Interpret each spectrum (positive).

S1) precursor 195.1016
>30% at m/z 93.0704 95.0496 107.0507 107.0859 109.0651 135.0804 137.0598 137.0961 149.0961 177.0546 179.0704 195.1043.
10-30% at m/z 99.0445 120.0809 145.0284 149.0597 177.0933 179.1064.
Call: Mass differences fit CH2O2 to 149.0961, C2H6O to 149.0597, C2H4O2 to 135.0804. Low-mass fragments fit 120.0809 C8H10N+, 109.0651 C7H9O+, 107.0859 C8H11+, 99.0445 C5H7O2+, 95.0496 C6H7O+, 93.0704 C7H9+. Often a marker: 120.0809 (phenylalanine immonium); isomers are possible. No confident formula. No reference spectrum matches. Retention 2.1 min.

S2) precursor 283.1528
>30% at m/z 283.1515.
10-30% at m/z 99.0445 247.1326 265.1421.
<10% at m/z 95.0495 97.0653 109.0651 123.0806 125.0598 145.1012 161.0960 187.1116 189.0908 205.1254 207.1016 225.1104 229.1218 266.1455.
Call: Mass differences fit H2O to 265.1421, 2 H2O to 247.1326, 3 H2O to 229.1218. Low-mass fragments fit 145.1012 C11H13+, 125.0598 C7H9O2+, 123.0806 C8H11O+, 109.0651 C7H9O+, 99.0445 C5H7O2+, 97.0653 C6H9O+, 95.0495 C6H7O+. No confident formula. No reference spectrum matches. Retention 2.2 min.

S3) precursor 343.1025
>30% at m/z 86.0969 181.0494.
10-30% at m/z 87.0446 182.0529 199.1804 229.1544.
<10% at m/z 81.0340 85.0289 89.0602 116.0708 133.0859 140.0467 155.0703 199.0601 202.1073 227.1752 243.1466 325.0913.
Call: Mass differences fit C6H10O5 to 181.0494. Low-mass fragments fit 116.0708 C5H10NO2+, 89.0602 C4H9O2+, 87.0446 C4H7O2+, 86.0969 C5H12N+, 81.0340 C5H5O+. Often a marker: 86.0969 (leucine or isoleucine immonium); isomers are possible. No confident formula. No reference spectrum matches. Retention 2.2 min.

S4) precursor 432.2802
>30% at m/z 85.0289 [C4H5O2+] 89.0602 [C4H9O2+] 97.0288 [C5H5O2+] 115.0392 [C5H7O3+] 133.0496 [C5H9O4+] 133.0860 [C6H13O3+] 303.0860.
10-30% at m/z 86.0970 [C5H12N+] 87.0446 [C4H7O2+] 127.0391 [C6H7O3+] 145.0495 [C6H9O4+] 151.0390 [C8H7O3+] 177.1121 [C8H17O4+] 415.2538 [C18H39O10+ loss of NH3].
<10% at m/z 105.0702 [C8H9+] 123.0442 [C7H7O2+] 150.0762 [C5H12NO4+] 181.0491 [C9H9O4+].
Call: Best ion formula, uncertain: C18H42NO10+. Estimated probability 0.59. Retention 2.2 min.

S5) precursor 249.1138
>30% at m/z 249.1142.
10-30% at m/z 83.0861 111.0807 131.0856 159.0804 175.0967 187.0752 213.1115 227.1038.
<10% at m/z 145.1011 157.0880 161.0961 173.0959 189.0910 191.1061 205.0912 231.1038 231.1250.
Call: Mass differences fit H2O to 231.1038. Low-mass fragments fit 145.1011 C11H13+, 131.0856 C10H11+, 111.0807 C7H11O+, 83.0861 C6H11+. No confident formula. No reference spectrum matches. Retention 2.3 min.

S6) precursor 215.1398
>30% at m/z 86.0605 [C4H8NO+ loss of C6H11NO2] 155.1065 [C9H15O2+ loss of CH4N2O] 198.1487 215.1391 [C10H19N2O3+ precursor].
10-30% at m/z 81.0705 [C6H9+ loss of C4H10N2O3] 85.0401 [C3H5N2O+ loss of C7H14O2] 87.0445 [C4H7O2+ loss of C6H12N2O] 95.0859 [C7H11+ loss of C3H8N2O3] 109.1014 [C8H13+ loss of C2H6N2O3] 111.0806 [C7H11O+ loss of C3H8N2O2] 130.1226 [C7H16NO+ loss of C3H3NO2] 139.0753 [C8H11O2+ loss of C2H8N2O] 181.0858.
<10% at m/z 127.1118 [C8H15O+ loss of C2H4N2O2] 137.0961 [C9H13O+ loss of CH6N2O2] 154.1225 [C9H16NO+ loss of CH3NO2] 156.1101 197.1156.
Call: Tentatively Dethiobiotin, CC1NC(=O)NC1CCCCCC(=O)O (C10H18N2O3, [M+H]+). Estimated probability 0.61. Retention 2.0 min.
Ranked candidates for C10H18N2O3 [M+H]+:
- Dethiobiotin, CC1NC(=O)NC1CCCCCC(=O)O 0.61
- something else 0.39

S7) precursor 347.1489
>30% at m/z 211.0752 [C14H11O2+ loss of C5H12O4].
10-30% at m/z 212.0784 225.0908 [C15H13O2+ loss of C4H10O4] 251.1064 [C17H15O2+ loss of C2H8O4] 253.0857 [C16H13O3+ loss of C3H10O3] 275.1062 [C19H15O2+ loss of H8O4].
<10% at m/z 86.0970 153.0548 183.0801 185.0807 [C9H13O4+ loss of C10H10O2] 233.0960 249.0910 254.0892 257.0958 [C19H13O+ loss of H10O5] 269.1169 [C17H17O3+ loss of C2H6O3] 276.1102 293.1166 [C19H17O3+ loss of 3 H2O] 311.1270 [C19H19O4+ loss of 2 H2O].
Call: Tentatively Oc1ccc2cc1-c1cc(ccc1O)CC(O)C(O)CC(O)C(O)C2 or a related isomer (C19H22O6, [M+H]+). Estimated probability 0.51. Retention 2.0 min.
Ranked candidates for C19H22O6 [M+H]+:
- Oc1ccc2cc1-c1cc(ccc1O)CC(O)C(O)CC(O)C(O)C2 0.35
- Oc1ccc2cc1-c1cc(ccc1O)CC(O)C(O)C(O)CC(O)C2 0.11
- something else 0.54

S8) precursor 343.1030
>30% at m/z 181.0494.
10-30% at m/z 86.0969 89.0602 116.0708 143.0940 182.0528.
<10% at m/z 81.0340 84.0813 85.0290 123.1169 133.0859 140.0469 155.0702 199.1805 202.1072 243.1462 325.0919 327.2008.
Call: Tentative formulas, best first: C16H15N4O5+ (78% of fragment height). Top candidate: [M+H]+ of C16H14N4O5. If C16H15N4O5+: peaks explained: 325.0919 C16H13N4O4+, 181.0494 C9H9O4+, 155.0702 C8H11O3+, 89.0602 C4H9O2+, 85.0290 C4H5O2+, 81.0340 C5H5O+. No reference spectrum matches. Retention 2.1 min.

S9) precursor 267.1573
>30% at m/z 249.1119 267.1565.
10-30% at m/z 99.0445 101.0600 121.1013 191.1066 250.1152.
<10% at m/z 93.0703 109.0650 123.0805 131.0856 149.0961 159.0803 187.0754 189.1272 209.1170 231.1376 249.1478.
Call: Mass differences fit H2O to 249.1478, 2 H2O to 231.1376. Low-mass fragments fit 131.0856 C10H11+, 123.0805 C8H11O+, 121.1013 C9H13+, 101.0600 C5H9O2+, 99.0445 C5H7O2+. No confident formula. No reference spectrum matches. Retention 2.4 min.

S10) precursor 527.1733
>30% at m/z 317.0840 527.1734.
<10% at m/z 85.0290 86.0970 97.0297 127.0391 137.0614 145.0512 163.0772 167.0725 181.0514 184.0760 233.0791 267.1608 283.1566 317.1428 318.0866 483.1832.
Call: Mass differences fit CO2 to 483.1832. Low-mass fragments fit 127.0391 C6H7O3+, 86.0970 C5H12N+, 85.0290 C4H5O2+. No confident formula. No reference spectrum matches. Retention 2.2 min.

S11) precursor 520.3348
>30% at m/z 89.0602 [C4H9O2+] 133.0861 [C6H13O3+].
10-30% at m/z 86.0970 87.0446 [C4H7O2+] 173.1325 [C13H17+] 177.1146 [C11H15NO+•] 181.0521 [C12H7NO+•] 503.3044 [C22H47O12+ loss of NH3].
<10% at m/z 85.0290 [C4H5O2+] 97.0298 123.0446 [C7H7O2+] 127.0406 134.0894 137.0613 151.0392 [C8H7O3+] 191.1455 279.1242 [C15H19O5+] 325.1425.
Call: The ion is C22H50NO12+. This scan alone may not settle the call. Estimated probability 0.91. Retention 2.4 min.

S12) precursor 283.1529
>30% at m/z 95.0496 [C6H7O+ loss of C7H17NaO4] 99.0444 [C5H7O2+ loss of C8H17NaO3] 109.0651 [C7H9O+ loss of C6H15NaO4] 121.0286 [C7H5O2+ loss of C6H19NaO3] 123.0439 [C7H7O2+ loss of C6H17NaO3] 123.0806 [C8H11O+ loss of C5H13NaO4] 125.0962 [C8H13O+ loss of C5H11NaO4] 165.0905 [C10H13O2+ loss of C3H11NaO3] 225.1115 247.1328 251.1252 [C12H20NaO4+ loss of CH4O] 265.1424 [C13H22NaO4+ loss of H2O] 283.1516 [C13H24NaO5+ precursor].
10-30% at m/z 93.0704 [C7H9+ loss of C6H15NaO5] 111.0807 [C7H11O+ loss of C6H13NaO4] 139.0753 [C8H11O2+ loss of C5H13NaO3] 183.1017 [C10H15O3+ loss of C3H9NaO2] 205.1221 [C13H17O2+ loss of H7NaO3].
Call: Best ion formula, uncertain: C13H24NaO5+. This scan alone may not settle the call. Estimated probability 0.70. Retention 2.4 min.

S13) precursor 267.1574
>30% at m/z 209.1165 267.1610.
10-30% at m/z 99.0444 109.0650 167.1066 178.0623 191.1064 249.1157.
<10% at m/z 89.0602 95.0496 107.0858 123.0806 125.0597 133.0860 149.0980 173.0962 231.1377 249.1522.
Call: Mass differences fit 2 H2O to 231.1377. Low-mass fragments fit 133.0860 C6H13O3+, 123.0806 C8H11O+, 109.0650 C7H9O+, 107.0858 C8H11+, 99.0444 C5H7O2+, 89.0602 C4H9O2+. Often a marker: 133.0860 (polyethylene glycol unit), 89.0602 (polyethylene glycol unit); isomers are possible. No confident formula. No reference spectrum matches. Retention 2.1 min.

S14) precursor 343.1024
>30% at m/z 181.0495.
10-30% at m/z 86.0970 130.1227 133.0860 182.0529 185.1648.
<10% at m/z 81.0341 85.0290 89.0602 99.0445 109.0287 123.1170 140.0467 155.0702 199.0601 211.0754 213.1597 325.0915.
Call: Mass differences fit C6H10O5 to 181.0495. Low-mass fragments fit 133.0860 C6H13O3+, 130.1227 C7H16NO+, 89.0602 C4H9O2+, 86.0970 C5H12N+, 81.0341 C5H5O+. Often a marker: 86.0970 (leucine or isoleucine immonium); isomers are possible. No confident formula. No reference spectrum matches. Retention 2.5 min.

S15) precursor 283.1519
>30% at m/z 265.1419 [C13H22NaO4+ loss of H2O] 283.1512 [C13H24NaO5+ precursor].
10-30% at m/z 95.0496 [C6H7O+ loss of C7H17NaO4] 99.0444 [C5H7O2+ loss of C8H17NaO3] 123.0806 [C8H11O+ loss of C5H13NaO4] 199.1117 217.1223 247.1326.
<10% at m/z 111.0444 [C6H7O2+ loss of C7H17NaO3] 119.0858 [C9H11+ loss of C4H13NaO5] 145.1012 [C11H13+ loss of C2H11NaO5] 159.0805 [C11H11O+ loss of C2H13NaO4] 159.1168 [C12H15+ loss of CH9NaO5] 187.1116 [C13H15O+ loss of H9NaO4] 193.0859 201.1275 229.1220 266.1455.
Call: C13H24NaO5+; most likely C13H24O5 as [M+Na]+. No structure assigned. This scan alone may not settle the call. Estimated probability 0.72. Retention 2.1 min.

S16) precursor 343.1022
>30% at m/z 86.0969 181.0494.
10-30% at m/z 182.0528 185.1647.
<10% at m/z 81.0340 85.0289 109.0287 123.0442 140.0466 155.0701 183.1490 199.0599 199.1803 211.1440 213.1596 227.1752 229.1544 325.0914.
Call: Mass differences fit C6H10O5 to 181.0494. Low-mass fragments fit 86.0969 C5H12N+, 81.0340 C5H5O+. Often a marker: 86.0969 (leucine or isoleucine immonium); isomers are possible. No confident formula. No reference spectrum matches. Retention 2.3 min.

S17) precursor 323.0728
>30% at m/z 84.0449 [C4H6NO+] 104.9830 [C3H5S2+] 130.0499 [C5H8NO3+ from *C(=O)CCC(N)C(=O)O] 151.9833 [C3H6NO2S2+ loss of C8H13NO3] 194.0303 [C6H12NO2S2+ from *NC(CSSCC=C)C(=O)O].
10-30% at m/z 120.0115 [C3H6NO2S+] 177.0544 [C10H9O3+ loss of CH10N2O2S2] 232.0272 [C8H10NO5S+ loss of C3H9NS] 249.0535 [C8H13N2O5S+ from *SCC(NC(=O)CCC(N)C(=O)O)C(=O)O] 323.0735 [C11H19N2O5S2+ precursor].
<10% at m/z 148.0247 153.9787 [C6H4NS2+ loss of C5H15NO5] 177.0041 [C6H9O2S2+ from *C(CSSCC=C)C(=O)O] 186.0219 [C7H8NO3S+ loss of C4H11NO2S] 199.0713 [C8H11N2O4+ loss of C3H8OS2] 260.0406 [C10H14NO3S2+ loss of CH5NO2] 282.0335 306.0456 [C11H16NO5S2+ loss of NH3].
Call: [M+H]+ of C11H18N2O5S2, probably gamma-glutamyl-S-allylmercaptocysteine, C=CCSSCC(NC(=O)CCC(N)C(=O)O)C(=O)O. Estimated probability 0.72. Retention 2.0 min.
Ranked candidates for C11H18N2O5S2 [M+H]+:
- gamma-glutamyl-S-allylmercaptocysteine, C=CCSSCC(NC(=O)CCC(N)C(=O)O)C(=O)O 0.72
- something else 0.28

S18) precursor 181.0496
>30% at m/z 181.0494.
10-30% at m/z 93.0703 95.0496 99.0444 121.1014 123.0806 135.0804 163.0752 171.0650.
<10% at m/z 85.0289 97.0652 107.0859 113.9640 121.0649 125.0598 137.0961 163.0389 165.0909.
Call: The ion is C9H9O4+. May be an in-source fragment. Retention 2.1 min.

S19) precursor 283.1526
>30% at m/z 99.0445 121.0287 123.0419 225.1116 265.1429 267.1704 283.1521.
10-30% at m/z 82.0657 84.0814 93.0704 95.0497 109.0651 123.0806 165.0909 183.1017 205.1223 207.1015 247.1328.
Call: Mass differences fit H2O to 265.1429, 2 H2O to 247.1328. Low-mass fragments fit 123.0806 C8H11O+, 109.0651 C7H9O+, 99.0445 C5H7O2+, 95.0497 C6H7O+, 93.0704 C7H9+, 84.0814 C5H10N+, 82.0657 C5H8N+. Often a marker: 84.0814 (lysine or pipecolate immonium); isomers are possible. No confident formula. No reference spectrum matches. Retention 2.5 min.

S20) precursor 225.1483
>30% at m/z 99.0444 [C5H7O2+ loss of C8H14O] 107.0858 [C8H11+ loss of C5H10O3] 114.0915 123.0805 [C8H11O+ loss of C5H10O2] 149.0960 [C10H13O+ loss of C3H8O2] 151.1116 [C10H15O+ loss of C3H6O2] 207.1377 [C13H19O2+ loss of H2O].
10-30% at m/z 93.0703 [C7H9+ loss of C6H12O3] 95.0859 [C7H11+ loss of C6H10O3] 109.0650 [C7H9O+ loss of C6H12O2] 109.1014 [C8H13+ loss of C5H8O3] 111.0807 [C7H11O+ loss of C6H10O2] 119.0856 [C9H11+ loss of C4H10O3] 121.1013 [C9H13+ loss of C4H8O3] 125.0961 [C8H13O+ loss of C5H8O2] 133.1012 [C10H13+ loss of C3H8O3] 135.0804 [C9H11O+ loss of C4H10O2] 189.1272 [C13H17O+ loss of 2 H2O].
Call: C13H21O3+; most likely C13H20O3 as [M+H]+. No structure assigned. Estimated probability 0.95. Retention 2.3 min.

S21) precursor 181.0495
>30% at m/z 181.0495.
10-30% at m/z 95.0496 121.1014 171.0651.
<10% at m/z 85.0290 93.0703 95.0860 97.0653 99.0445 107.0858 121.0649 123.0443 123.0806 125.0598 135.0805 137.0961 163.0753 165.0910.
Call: The ion is C9H9O4+. May be an in-source fragment. Retention 2.5 min.

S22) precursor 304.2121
>30% at m/z 99.0445 [C5H7O2+] 136.0618 137.0596 [C8H9O2+ loss of C7H21NO3] 139.0388 [C7H7O3+ loss of C8H23NO2] 149.0960 [C10H13O+ loss of C5H17NO4] 207.1379 [C13H19O2+ loss of C2H11NO3] 223.1326 [C13H19O3+ loss of C2H11NO2] 225.1483 [C13H21O3+ loss of C2H9NO2] 241.1429 [C13H21O4+ loss of C2H9NO] 243.1587 [C13H23O4+ loss of C2H7NO].
10-30% at m/z 95.0495 [C6H7O+] 101.0601 [C5H9O2+] 123.0806 [C8H11O+ loss of C7H19NO4] 143.1067 [C8H15O2+ loss of C7H15NO3] 151.0393 [C8H7O3+ loss of C7H23NO2] 188.0733 205.0978 205.1251.
Call: C15H30NO5+; most likely C15H30NO5 as [M]+. No structure assigned. This scan alone may not settle the call. Estimated probability 0.70. Retention 2.1 min.
Ranked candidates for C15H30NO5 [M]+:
- C[N+](C)(CCO)CCOC(=O)CCCCCCCC(=O)O (in silico) 0.11
- something else 0.89

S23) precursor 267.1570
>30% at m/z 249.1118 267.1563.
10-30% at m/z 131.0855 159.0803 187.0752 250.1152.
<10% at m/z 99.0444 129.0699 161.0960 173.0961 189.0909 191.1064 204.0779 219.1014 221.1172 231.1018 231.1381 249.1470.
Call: Low-mass fragments fit 99.0444 C5H7O2+. No confident formula. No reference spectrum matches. Retention 2.3 min.

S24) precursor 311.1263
>30% at m/z 211.0752 [C14H11O2+ loss of C5H8O2].
10-30% at m/z 212.0785 225.0909 [C15H13O2+ loss of C4H6O2] 253.0857 [C16H13O3+ loss of C3H6O].
<10% at m/z 89.0602 91.0546 95.0496 133.0860 136.0617 151.0391 [C8H7O3+ loss of C11H12O] 183.0830 201.0462 249.0907 [C17H13O2+ loss of C2H6O2] 251.1066 [C17H15O2+ loss of C2H4O2] 254.0885 257.0996 269.1169 275.1061 [C19H15O2+ loss of 2 H2O].
Call: Best ion formula, uncertain: C19H19O4+. This spectrum alone may not be enough to confirm it. Estimated probability 0.59. Retention 2.0 min.

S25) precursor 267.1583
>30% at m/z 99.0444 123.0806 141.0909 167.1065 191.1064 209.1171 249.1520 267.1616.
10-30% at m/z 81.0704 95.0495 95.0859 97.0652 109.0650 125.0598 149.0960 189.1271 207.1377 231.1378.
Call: Mass differences fit 2 H2O to 231.1378, C2H4O2 to 207.1377. Low-mass fragments fit 125.0598 C7H9O2+, 123.0806 C8H11O+, 109.0650 C7H9O+, 99.0444 C5H7O2+, 97.0652 C6H9O+, 95.0859 C7H11+, 95.0495 C6H7O+, 81.0704 C6H9+. No confident formula. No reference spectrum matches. Retention 2.0 min.

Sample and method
Source given for the study: environmental samples
Acquired on: Q-Exactive
Preparation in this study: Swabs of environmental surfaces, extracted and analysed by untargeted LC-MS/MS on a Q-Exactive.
Setting: human habitat
Material: environmental swab
Title: MS Human Habitat Group 2
MassIVE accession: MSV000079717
